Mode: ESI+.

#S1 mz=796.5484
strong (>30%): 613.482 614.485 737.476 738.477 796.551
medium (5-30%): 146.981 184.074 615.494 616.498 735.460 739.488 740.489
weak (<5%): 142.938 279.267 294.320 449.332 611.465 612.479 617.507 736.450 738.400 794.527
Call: Tentatively the lipid PC 34:2;O (C42H80NO9P, [M+Na]+). Estimated probability 0.60. Observed at 569 s.
Annotated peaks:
- 146.981 C2H5NaO4P+
- 737.476 C39H71NaO9P+
- 739.488 C39H73NaO9P+
- 796.551 precursor

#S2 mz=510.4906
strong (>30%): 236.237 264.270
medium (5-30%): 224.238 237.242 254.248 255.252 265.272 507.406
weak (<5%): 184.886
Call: Likely the lipid Cer 32:1;O2 (C32H63NO3, [M+H]+). Estimated probability 0.83. Observed at 646 s.
Annotated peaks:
- 224.238 C15H30N+
- 236.237 C16H30N+
- 254.248 C16H32NO+
- 264.270 C18H34N+

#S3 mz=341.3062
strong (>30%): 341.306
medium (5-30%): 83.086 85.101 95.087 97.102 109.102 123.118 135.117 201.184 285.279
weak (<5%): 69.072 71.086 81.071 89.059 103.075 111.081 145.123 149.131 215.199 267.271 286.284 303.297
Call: Likely the lipid MG 18:0 (C21H42O4, [M+H-H2O]+). Estimated probability 0.70. Observed at 546 s.
Annotated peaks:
- 71.086 C5H11+
- 81.071 C6H9+
- 83.086 C6H11+
- 85.101 C6H13+
- 95.087 C7H11+
- 97.102 C7H13+
- 103.075 C5H11O2+
- 109.102 C8H13+
- 111.081 C7H11O+
- 123.118 C9H15+
- 135.117 C10H15+
- 145.123 C8H17O2+
- 285.279 C18H37O2+
- 341.306 precursor

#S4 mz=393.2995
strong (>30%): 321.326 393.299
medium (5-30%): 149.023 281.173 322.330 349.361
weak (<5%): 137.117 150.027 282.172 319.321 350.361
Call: Best ion formula, uncertain: C22H42NaO4+. This scan alone may not settle the call. Observed at 581 s.

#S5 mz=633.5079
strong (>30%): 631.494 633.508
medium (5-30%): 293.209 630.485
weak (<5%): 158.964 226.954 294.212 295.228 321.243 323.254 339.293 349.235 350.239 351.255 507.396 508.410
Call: Best ion formula, uncertain: C37H70NaO6+. Observed at 647 s.

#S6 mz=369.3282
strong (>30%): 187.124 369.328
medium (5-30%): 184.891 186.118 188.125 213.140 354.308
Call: Candidate ion formulas, none certain: C25H41N2+ (48% of fragment height). Observed at 645 s.

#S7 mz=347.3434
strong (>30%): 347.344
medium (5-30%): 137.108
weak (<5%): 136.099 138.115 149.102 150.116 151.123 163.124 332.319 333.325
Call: Best ion formula, uncertain: C23H43N2+. Estimated probability 0.76. Observed at 654 s.
Annotated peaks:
- 136.099 C8H12N2+•
- 137.108 C8H13N2+
- 151.123 C9H15N2+
- 163.124 C10H15N2+
- 332.319 C22H40N2+•
- 347.344 precursor

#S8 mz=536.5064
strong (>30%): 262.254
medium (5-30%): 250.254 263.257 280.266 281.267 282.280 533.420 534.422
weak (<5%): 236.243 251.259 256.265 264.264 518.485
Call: Best ion formula, uncertain: C34H66NO3+. This spectrum alone may not be enough to confirm it. Estimated probability 0.61. Observed at 650 s.
Annotated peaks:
- 250.254 C17H32N+
- 262.254 C18H32N+
- 282.280 C18H36NO+

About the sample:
Source given for the study: food metagenome
Acquired on: maXis
Extract: ethanol-water (19:1)
Method: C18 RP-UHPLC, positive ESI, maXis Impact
Strain: conventional ground beef
Material: ground meat
Dataset: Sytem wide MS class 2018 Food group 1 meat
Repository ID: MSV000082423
